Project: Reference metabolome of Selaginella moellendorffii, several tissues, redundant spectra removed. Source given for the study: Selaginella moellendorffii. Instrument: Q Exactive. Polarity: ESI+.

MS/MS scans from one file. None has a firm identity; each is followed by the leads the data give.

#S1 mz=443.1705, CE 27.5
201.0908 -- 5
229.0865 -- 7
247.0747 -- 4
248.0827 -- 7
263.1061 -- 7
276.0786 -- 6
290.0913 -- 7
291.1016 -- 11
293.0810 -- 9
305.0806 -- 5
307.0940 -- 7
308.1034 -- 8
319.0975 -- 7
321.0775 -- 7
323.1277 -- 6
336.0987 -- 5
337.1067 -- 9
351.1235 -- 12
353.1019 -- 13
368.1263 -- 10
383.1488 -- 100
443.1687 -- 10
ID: Ion C24H27O8+, likely [M+H]+ of C24H26O8; structure open. Estimated probability 0.72.
Peaks: 201.0908 C13H13O2+; 229.0865 C14H13O3+; 291.1016 C19H15O3+ (C5H12O5 lost); 293.0810 C18H13O4+ (C6H14O4 lost); 323.1277 C20H19O4+ (C4H8O4 lost); 337.1067 C20H17O5+ (C4H10O3 lost); 351.1235 C21H19O5+ (C3H8O3 lost); 353.1019 C20H17O6+ (C4H10O2 lost); 368.1263 C21H20O6+•; 383.1488 C22H23O6+ (C2H4O2 lost); 443.1687 C24H27O8+ precursor

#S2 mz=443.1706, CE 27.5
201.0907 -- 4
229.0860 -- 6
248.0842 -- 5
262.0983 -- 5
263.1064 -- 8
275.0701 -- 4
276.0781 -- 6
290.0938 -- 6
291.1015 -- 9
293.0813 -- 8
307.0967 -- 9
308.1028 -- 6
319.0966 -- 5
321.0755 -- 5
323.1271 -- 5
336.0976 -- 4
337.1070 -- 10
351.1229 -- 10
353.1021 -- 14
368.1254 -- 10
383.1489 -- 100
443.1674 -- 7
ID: Ion C24H27O8+, likely [M+H]+ of C24H26O8; structure open. Estimated probability 0.71.
Peaks: 201.0907 C13H13O2+; 229.0860 C14H13O3+; 263.1064 C18H15O2+ (C6H12O6 lost); 291.1015 C19H15O3+ (C5H12O5 lost); 293.0813 C18H13O4+ (C6H14O4 lost); 307.0967 C19H15O4+ (C5H12O4 lost); 337.1070 C20H17O5+ (C4H10O3 lost); 351.1229 C21H19O5+ (C3H8O3 lost); 353.1021 C20H17O6+ (C4H10O2 lost); 368.1254 C21H20O6+•; 383.1489 C22H23O6+ (C2H4O2 lost); 443.1674 C24H27O8+ precursor

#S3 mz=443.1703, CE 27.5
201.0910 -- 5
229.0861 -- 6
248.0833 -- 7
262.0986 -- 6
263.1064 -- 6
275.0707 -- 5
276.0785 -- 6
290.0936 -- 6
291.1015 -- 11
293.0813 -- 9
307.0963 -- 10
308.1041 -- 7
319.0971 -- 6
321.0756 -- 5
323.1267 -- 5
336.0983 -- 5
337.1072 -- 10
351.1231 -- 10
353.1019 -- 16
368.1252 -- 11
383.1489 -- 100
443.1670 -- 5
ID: Ion C24H27O8+, likely [M+H]+ of C24H26O8; structure open. Estimated probability 0.71.
Peaks: 201.0910 C13H13O2+; 229.0861 C14H13O3+; 263.1064 C18H15O2+ (C6H12O6 lost); 291.1015 C19H15O3+ (C5H12O5 lost); 293.0813 C18H13O4+ (C6H14O4 lost); 307.0963 C19H15O4+ (C5H12O4 lost); 337.1072 C20H17O5+ (C4H10O3 lost); 351.1231 C21H19O5+ (C3H8O3 lost); 353.1019 C20H17O6+ (C4H10O2 lost); 368.1252 C21H20O6+•; 383.1489 C22H23O6+ (C2H4O2 lost); 443.1670 C24H27O8+ precursor

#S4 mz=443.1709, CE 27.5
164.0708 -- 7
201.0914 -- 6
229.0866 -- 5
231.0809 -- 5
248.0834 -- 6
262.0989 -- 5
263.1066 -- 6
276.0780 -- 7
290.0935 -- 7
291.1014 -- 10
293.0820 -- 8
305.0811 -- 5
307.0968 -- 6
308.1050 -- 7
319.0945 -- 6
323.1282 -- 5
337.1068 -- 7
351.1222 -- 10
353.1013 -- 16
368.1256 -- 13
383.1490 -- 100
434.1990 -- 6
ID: Ion C24H27O8+, likely [M+H]+ of C24H26O8; structure open. Estimated probability 0.71.
Peaks: 201.0914 C13H13O2+; 229.0866 C14H13O3+; 231.0809 C17H11O+; 263.1066 C18H15O2+ (C6H12O6 lost); 291.1014 C19H15O3+ (C5H12O5 lost); 293.0820 C18H13O4+ (C6H14O4 lost); 307.0968 C19H15O4+ (C5H12O4 lost); 323.1282 C20H19O4+ (C4H8O4 lost); 337.1068 C20H17O5+ (C4H10O3 lost); 351.1222 C21H19O5+ (C3H8O3 lost); 353.1013 C20H17O6+ (C4H10O2 lost); 368.1256 C21H20O6+•; 383.1490 C22H23O6+ (C2H4O2 lost)

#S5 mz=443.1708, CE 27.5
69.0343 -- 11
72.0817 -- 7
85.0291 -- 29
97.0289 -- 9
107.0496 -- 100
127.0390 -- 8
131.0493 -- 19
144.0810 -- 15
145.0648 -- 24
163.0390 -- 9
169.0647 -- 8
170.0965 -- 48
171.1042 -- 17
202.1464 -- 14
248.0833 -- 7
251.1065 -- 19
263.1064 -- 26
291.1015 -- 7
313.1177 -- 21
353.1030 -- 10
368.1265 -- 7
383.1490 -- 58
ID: Neutral losses: C2H4O2 to 383.1490. Low-mass fragments fit 170.0965 C12H12N+, 144.0810 C10H10N+, 127.0390 C6H7O3+, 107.0496 C7H7O+, 97.0289 C5H5O2+, 85.0291 C4H5O2+.

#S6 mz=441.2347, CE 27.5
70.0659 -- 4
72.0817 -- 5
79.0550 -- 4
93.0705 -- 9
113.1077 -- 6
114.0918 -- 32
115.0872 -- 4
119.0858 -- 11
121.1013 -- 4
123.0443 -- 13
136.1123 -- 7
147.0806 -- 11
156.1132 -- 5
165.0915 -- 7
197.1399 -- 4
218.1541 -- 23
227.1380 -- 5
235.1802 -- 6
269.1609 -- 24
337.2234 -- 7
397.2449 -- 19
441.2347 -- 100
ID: Formula candidates: C20H33N4O7+, score 0.38. Neutral losses: CO2 to 397.2449. Low-mass fragments fit 165.0915 C10H13O2+, 156.1132 C7H14N3O+, 136.1123 C9H14N+, 123.0443 C7H7O2+, 121.1013 C9H13+, 119.0858 C9H11+, 115.0872 C5H11N2O+, 114.0918 C6H12NO+, 113.1077 C6H13N2+, 93.0705 C7H9+.

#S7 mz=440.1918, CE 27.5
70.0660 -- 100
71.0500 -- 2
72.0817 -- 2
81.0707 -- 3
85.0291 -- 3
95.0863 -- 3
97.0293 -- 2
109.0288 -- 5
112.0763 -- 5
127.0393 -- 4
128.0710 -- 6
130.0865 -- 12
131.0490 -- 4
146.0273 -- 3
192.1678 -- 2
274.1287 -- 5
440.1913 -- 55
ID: Best ion formula, uncertain: C21H30NO9+. Estimated probability 0.84.
Peaks: 70.0660 C4H8N+; 109.0288 C6H5O2+; 112.0763 C6H10NO+; 127.0393 C6H7O3+; 128.0710 C6H10NO2+; 130.0865 C6H12NO2+; 274.1287 C12H20NO6+ (C9H10O3 lost); 440.1913 C21H30NO9+ precursor

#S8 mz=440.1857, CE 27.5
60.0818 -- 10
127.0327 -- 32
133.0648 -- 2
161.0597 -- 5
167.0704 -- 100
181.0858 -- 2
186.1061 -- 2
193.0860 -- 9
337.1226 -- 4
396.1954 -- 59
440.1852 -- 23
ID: Formula candidates: C20H30N3O6S+, score 0.26. Neutral losses: CO2 to 396.1954.

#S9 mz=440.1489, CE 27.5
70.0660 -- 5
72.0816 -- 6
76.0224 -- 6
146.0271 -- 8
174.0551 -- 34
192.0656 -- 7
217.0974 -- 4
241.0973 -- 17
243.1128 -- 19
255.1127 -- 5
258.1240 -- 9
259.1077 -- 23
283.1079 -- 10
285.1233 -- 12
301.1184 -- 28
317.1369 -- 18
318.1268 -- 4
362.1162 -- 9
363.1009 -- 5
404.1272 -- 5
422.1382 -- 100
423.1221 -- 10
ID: Ion C19H26N3O7S+, likely [M+H]+ of C19H25N3O7S; structure open. Estimated probability 0.78.
Peaks: 70.0660 C4H8N+; 72.0816 C4H10N+; 76.0224 C2H6NS+; 146.0271 C5H8NO2S+; 174.0551 C10H8NO2+; 192.0656 C10H10NO3+; 217.0974 C12H13N2O2+; 241.0973 C14H13N2O2+ (C5H13NO5S lost); 243.1128 C14H15N2O2+ (C5H11NO5S lost); 255.1127 C15H15N2O2+ (C4H11NO5S lost); 258.1240 C14H16N3O2+ (C5H10O5S lost); 259.1077 C14H15N2O3+ (C5H11NO4S lost); 283.1079 C16H15N2O3+ (C3H11NO4S lost); 285.1233 C16H17N2O3+ (C3H9NO4S lost); 301.1184 C16H17N2O4+ (C3H9NO3S lost); 317.1369 C16H19N3O4+•; 318.1268 C16H20N3O2S+ (C3H6O5 lost); 363.1009 C17H19N2O5S+ (C2H7NO2 lost); 404.1272 C19H22N3O5S+ (2 H2O lost); 422.1382 C19H24N3O6S+ (H2O lost); 423.1221 C19H23N2O7S+ (NH3 lost)

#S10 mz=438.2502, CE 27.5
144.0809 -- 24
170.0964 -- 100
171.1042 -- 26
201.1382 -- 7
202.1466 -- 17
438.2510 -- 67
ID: Low-mass fragments fit 170.0964 C12H12N+, 144.0809 C10H10N+.

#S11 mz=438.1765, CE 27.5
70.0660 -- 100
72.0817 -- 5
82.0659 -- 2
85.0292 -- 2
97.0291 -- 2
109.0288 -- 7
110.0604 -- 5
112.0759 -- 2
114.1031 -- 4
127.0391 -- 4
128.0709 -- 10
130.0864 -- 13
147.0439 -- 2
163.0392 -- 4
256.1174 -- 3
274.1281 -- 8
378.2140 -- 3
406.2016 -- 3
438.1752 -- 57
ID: Low-mass fragments fit 130.0864 C6H12NO2+, 128.0709 C6H10NO2+, 109.0288 C6H5O2+.

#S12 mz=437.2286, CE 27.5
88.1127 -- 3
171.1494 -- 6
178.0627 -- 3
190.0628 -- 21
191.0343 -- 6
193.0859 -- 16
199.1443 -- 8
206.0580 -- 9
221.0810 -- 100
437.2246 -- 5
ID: Formula candidates: C22H33N2O7+, score 0.58. Assuming C22H33N2O7+: fragment formulas: 221.0810 C12H13O4+, 199.1443 C10H19N2O2+, 193.0859 C11H13O3+, 191.0343 C10H7O4+, 171.1494 C9H19N2O+.

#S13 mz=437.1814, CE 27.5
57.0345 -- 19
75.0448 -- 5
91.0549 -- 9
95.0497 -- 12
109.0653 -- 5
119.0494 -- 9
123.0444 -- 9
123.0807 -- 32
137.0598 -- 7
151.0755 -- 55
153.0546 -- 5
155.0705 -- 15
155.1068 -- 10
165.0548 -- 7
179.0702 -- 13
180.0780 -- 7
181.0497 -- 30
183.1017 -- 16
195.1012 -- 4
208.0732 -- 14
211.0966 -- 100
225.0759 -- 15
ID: Best ion formula, uncertain: C22H29O9+. Estimated probability 0.60.
Peaks: 57.0345 C3H5O+; 75.0448 C3H7O2+; 91.0549 C7H7+; 95.0497 C6H7O+; 109.0653 C7H9O+; 119.0494 C8H7O+; 123.0444 C7H7O2+; 123.0807 C8H11O+; 137.0598 C8H9O2+; 151.0755 C9H11O2+; 153.0546 C8H9O3+; 155.0705 C8H11O3+; 155.1068 C9H15O2+; 165.0548 C9H9O3+; 179.0702 C10H11O3+; 181.0497 C9H9O4+; 183.1017 C10H15O3+; 195.1012 C11H15O3+; 208.0732 C11H12O4+•; 211.0966 C11H15O4+; 225.0759 C11H13O5+

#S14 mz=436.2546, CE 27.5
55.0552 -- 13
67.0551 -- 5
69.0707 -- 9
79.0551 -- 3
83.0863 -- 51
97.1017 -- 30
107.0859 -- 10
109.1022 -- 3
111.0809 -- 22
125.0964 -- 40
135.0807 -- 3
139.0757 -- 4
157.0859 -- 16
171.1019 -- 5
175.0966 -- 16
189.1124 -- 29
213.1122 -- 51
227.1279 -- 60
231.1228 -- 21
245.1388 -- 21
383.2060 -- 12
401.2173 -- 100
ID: Best ion formula, uncertain: C20H38NO9+.
Peaks: 55.0552 C4H7+; 67.0551 C5H7+; 69.0707 C5H9+; 83.0863 C6H11+; 97.1017 C7H13+; 107.0859 C8H11+; 111.0809 C7H11O+; 125.0964 C8H13O+; 139.0757 C8H11O2+; 157.0859 C8H13O3+; 171.1019 C9H15O3+; 175.0966 C8H15O4+; 189.1124 C9H17O4+; 213.1122 C11H17O4+; 227.1279 C12H19O4+; 231.1228 C11H19O5+; 245.1388 C12H21O5+ (C8H17NO4 lost); 383.2060 C20H31O7+ (2 H2O + NH3 lost); 401.2173 C20H33O8+ (H2O + NH3 lost)

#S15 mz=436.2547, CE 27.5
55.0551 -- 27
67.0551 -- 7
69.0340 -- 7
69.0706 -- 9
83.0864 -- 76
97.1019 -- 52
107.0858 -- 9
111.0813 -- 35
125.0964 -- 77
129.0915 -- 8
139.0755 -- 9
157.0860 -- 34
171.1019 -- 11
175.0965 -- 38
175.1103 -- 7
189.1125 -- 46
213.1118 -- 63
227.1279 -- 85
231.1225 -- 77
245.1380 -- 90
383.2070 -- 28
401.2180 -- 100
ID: Best ion formula, uncertain: C20H38NO9+.
Peaks: 55.0551 C4H7+; 67.0551 C5H7+; 69.0340 C4H5O+; 69.0706 C5H9+; 83.0864 C6H11+; 97.1019 C7H13+; 107.0858 C8H11+; 111.0813 C7H11O+; 125.0964 C8H13O+; 129.0915 C7H13O2+; 139.0755 C8H11O2+; 157.0860 C8H13O3+; 171.1019 C9H15O3+; 175.0965 C8H15O4+; 189.1125 C9H17O4+; 213.1118 C11H17O4+; 227.1279 C12H19O4+; 231.1225 C11H19O5+; 245.1380 C12H21O5+ (C8H17NO4 lost); 383.2070 C20H31O7+ (2 H2O + NH3 lost); 401.2180 C20H33O8+ (H2O + NH3 lost)

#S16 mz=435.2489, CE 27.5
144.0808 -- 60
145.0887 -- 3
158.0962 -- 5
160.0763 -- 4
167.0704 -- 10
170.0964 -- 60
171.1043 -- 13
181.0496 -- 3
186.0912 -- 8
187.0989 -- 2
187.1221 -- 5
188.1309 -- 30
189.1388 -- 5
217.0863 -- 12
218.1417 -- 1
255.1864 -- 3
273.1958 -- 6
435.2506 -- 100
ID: Best ion formula, uncertain: C23H35N2O6+. Estimated probability 0.60.
Peaks: 144.0808 C10H10N+; 158.0962 C11H12N+; 160.0763 C10H10NO+; 167.0704 C9H11O3+; 170.0964 C12H12N+; 171.1043 C12H13N+•; 181.0496 C9H9O4+; 186.0912 C12H12NO+; 188.1309 C12H16N2+•; 189.1388 C12H17N2+; 217.0863 C13H13O3+; 255.1864 C17H23N2+ (C6H12O6 lost); 273.1958 C17H25N2O+ (C6H10O5 lost); 435.2506 C23H35N2O6+ precursor

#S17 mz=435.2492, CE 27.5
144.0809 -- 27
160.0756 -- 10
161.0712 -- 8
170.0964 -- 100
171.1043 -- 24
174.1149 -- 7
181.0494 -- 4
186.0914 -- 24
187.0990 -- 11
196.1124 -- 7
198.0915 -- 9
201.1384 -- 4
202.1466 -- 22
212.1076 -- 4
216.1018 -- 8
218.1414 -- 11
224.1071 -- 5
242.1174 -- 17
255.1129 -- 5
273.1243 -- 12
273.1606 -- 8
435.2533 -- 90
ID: Formula candidates: C23H35N2O6+, score 0.69. Assuming C23H35N2O6+: main product ions: 273.1606 C16H21N2O2+, 273.1243 C15H17N2O3+, 242.1174 C15H16NO2+, 224.1071 C15H14NO+, 216.1018 C13H14NO2+, 212.1076 C14H14NO+, 198.0915 C13H12NO+, 196.1124 C14H14N+, 186.0914 C12H12NO+, 181.0494 C9H9O4+, 170.0964 C12H12N+, 161.0712 C9H9N2O+, 160.0756 C10H10NO+, 144.0809 C10H10N+.

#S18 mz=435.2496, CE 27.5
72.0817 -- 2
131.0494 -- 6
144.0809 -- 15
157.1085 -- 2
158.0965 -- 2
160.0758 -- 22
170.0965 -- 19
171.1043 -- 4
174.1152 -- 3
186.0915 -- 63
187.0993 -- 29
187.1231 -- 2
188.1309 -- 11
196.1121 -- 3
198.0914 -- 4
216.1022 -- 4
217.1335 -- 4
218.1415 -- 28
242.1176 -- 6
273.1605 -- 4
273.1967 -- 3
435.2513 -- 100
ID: Formula candidates: C23H35N2O6+, score 0.57. Assuming C23H35N2O6+: assigned ions: 273.1967 C17H25N2O+, 273.1605 C16H21N2O2+, 242.1176 C15H16NO2+, 217.1335 C13H17N2O+, 216.1022 C13H14NO2+, 198.0914 C13H12NO+, 196.1121 C14H14N+, 186.0915 C12H12NO+, 170.0965 C12H12N+, 160.0758 C10H10NO+, 144.0809 C10H10N+, 131.0494 C9H7O+.

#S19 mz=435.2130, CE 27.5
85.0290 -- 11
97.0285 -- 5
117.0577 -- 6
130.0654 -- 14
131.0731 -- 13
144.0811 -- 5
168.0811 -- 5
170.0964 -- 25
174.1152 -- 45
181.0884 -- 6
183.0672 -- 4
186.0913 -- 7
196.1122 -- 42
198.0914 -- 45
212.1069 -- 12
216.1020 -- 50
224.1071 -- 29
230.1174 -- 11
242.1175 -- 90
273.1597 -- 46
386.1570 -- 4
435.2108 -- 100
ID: Formula candidates: C22H31N2O7+, score 0.58. Top candidate: [M+H]+ of C22H30N2O7. Assuming C22H31N2O7+: main product ions: 273.1597 C16H21N2O2+, 242.1175 C15H16NO2+, 230.1174 C14H16NO2+, 224.1071 C15H14NO+, 216.1020 C13H14NO2+, 212.1069 C14H14NO+, 198.0914 C13H12NO+, 196.1122 C14H14N+, 186.0913 C12H12NO+, 170.0964 C12H12N+, 168.0811 C12H10N+, 144.0811 C10H10N+, 130.0654 C9H8N+, 97.0285 C5H5O2+, 85.0290 C4H5O2+. Neutral losses: C6H10O5 to 273.1597.

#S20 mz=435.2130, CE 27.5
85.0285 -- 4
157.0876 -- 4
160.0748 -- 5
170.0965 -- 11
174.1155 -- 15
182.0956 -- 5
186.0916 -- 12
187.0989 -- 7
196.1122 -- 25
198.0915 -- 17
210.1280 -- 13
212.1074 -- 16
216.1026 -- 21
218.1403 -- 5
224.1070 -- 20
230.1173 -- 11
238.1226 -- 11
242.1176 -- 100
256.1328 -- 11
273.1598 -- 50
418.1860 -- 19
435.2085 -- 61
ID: Formula candidates: C22H31N2O7+, score 0.84. Assuming C22H31N2O7+: fragments: 418.1860 C22H28NO7+, 273.1598 C16H21N2O2+, 256.1328 C16H18NO2+, 242.1176 C15H16NO2+, 238.1226 C16H16NO+, 230.1173 C14H16NO2+, 224.1070 C15H14NO+, 216.1026 C13H14NO2+, 212.1074 C14H14NO+, 210.1280 C15H16N+, 198.0915 C13H12NO+, 196.1122 C14H14N+, 186.0916 C12H12NO+, 170.0965 C12H12N+, 85.0285 C4H5O2+. Neutral losses: NH3 to 418.1860, C6H10O5 to 273.1598.

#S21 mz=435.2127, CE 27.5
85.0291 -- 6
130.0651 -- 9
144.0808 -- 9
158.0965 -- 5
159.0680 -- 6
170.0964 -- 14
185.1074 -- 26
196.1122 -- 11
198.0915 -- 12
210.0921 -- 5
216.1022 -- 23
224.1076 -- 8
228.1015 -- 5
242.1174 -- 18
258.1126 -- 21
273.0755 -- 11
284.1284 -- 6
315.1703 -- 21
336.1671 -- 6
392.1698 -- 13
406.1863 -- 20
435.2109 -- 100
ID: Best ion formula, uncertain: C22H31N2O7+. Estimated probability 0.61.
Peaks: 85.0291 C4H5O2+; 130.0651 C9H8N+; 144.0808 C10H10N+; 158.0965 C11H12N+; 159.0680 C10H9NO+•; 170.0964 C12H12N+; 185.1074 C12H13N2+; 196.1122 C14H14N+; 198.0915 C13H12NO+; 210.0921 C14H12NO+; 216.1022 C13H14NO2+; 224.1076 C15H14NO+; 228.1015 C14H14NO2+; 242.1174 C15H16NO2+ (C7H15NO5 lost); 258.1126 C15H16NO3+ (C7H15NO4 lost); 273.0755 C15H13O5+ (C7H18N2O2 lost); 284.1284 C17H18NO3+ (C5H13NO4 lost); 315.1703 C18H23N2O3+ (C4H8O4 lost); 392.1698 C20H26NO7+ (C2H5N lost); 406.1863 C21H28NO7+ (CH3N lost); 435.2109 C22H31N2O7+ precursor

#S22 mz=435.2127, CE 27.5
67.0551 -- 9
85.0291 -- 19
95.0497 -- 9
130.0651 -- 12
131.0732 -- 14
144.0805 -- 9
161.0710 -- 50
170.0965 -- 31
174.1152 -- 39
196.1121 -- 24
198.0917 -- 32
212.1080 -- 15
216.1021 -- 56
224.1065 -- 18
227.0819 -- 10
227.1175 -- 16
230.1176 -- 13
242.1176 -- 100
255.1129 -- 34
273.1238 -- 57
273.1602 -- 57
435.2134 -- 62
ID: Ion C22H31N2O7+, likely [M+H]+ of C22H30N2O7; structure open. Estimated probability 0.77.
Peaks: 67.0551 C5H7+; 85.0291 C4H5O2+; 95.0497 C6H7O+; 130.0651 C9H8N+; 131.0732 C9H9N+•; 144.0805 C10H10N+; 161.0710 C9H9N2O+; 170.0965 C12H12N+; 174.1152 C11H14N2+•; 196.1121 C14H14N+; 198.0917 C13H12NO+; 212.1080 C14H14NO+; 216.1021 C13H14NO2+; 224.1065 C15H14NO+; 227.0819 C13H11N2O2+; 227.1175 C14H15N2O+; 230.1176 C14H16NO2+; 242.1176 C15H16NO2+ (C7H15NO5 lost); 255.1129 C15H15N2O2+ (C7H16O5 lost); 273.1238 C15H17N2O3+ (C7H14O4 lost); 273.1602 C16H21N2O2+ (C6H10O5 lost); 435.2134 C22H31N2O7+ precursor
